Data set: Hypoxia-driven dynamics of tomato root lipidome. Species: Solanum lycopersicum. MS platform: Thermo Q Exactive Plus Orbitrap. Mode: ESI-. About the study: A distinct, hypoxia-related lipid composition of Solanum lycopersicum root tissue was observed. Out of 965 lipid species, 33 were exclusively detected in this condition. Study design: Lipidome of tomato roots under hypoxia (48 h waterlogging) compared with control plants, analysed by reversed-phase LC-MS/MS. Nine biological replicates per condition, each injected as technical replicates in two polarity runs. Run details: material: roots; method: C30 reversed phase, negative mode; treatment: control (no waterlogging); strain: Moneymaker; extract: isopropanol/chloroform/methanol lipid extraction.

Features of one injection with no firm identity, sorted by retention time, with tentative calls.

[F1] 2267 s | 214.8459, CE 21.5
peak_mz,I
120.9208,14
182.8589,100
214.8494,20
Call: Reads as inorganic or metal-containing ion. A better scan would help confirm this. The spectrum may be mixed.

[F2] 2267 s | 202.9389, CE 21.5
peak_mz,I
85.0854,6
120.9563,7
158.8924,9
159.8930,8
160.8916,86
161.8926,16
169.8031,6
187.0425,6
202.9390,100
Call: Reads as inorganic or metal-containing ion.

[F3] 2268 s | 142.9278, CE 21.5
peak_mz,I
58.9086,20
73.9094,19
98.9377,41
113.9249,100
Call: Reads as inorganic or metal-containing ion.

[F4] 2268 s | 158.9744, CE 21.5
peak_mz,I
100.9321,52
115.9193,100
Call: Reads as inorganic or metal-containing ion.

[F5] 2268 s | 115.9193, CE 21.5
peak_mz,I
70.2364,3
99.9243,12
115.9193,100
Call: Reads as inorganic or metal-containing ion. A better scan would help confirm this.

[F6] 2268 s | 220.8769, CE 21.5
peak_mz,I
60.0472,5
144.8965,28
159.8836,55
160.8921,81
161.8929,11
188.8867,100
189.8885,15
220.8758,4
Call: Reads as inorganic or metal-containing ion.

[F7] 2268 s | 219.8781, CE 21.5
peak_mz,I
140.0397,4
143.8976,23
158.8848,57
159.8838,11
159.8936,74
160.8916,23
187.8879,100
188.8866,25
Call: Reads as inorganic or metal-containing ion.

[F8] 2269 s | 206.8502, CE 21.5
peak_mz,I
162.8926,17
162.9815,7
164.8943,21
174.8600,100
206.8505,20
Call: Reads as inorganic or metal-containing ion.

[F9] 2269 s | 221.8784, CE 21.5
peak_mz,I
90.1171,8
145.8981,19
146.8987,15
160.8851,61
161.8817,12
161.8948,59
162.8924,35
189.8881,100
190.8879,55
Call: Reads as inorganic or metal-containing ion.

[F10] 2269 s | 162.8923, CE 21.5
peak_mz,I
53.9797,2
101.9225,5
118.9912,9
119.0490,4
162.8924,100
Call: Reads as inorganic or metal-containing ion. A better scan would help confirm this.

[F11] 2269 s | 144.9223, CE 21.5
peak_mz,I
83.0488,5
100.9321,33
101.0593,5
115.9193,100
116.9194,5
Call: Reads as inorganic or metal-containing ion.

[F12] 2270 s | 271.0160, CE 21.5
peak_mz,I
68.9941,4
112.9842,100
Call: Reads as inorganic or metal-containing ion.

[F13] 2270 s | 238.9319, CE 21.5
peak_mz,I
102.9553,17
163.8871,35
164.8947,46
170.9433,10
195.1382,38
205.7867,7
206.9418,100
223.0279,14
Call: Reads as inorganic or metal-containing ion.

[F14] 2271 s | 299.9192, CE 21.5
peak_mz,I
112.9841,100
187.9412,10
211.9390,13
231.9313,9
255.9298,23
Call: Reads as inorganic or metal-containing ion. A better scan would help confirm this. The spectrum may be mixed.

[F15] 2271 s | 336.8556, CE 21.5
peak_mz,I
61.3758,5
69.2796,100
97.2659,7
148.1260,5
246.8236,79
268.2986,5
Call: Reads as inorganic or metal-containing ion. A better scan would help confirm this.
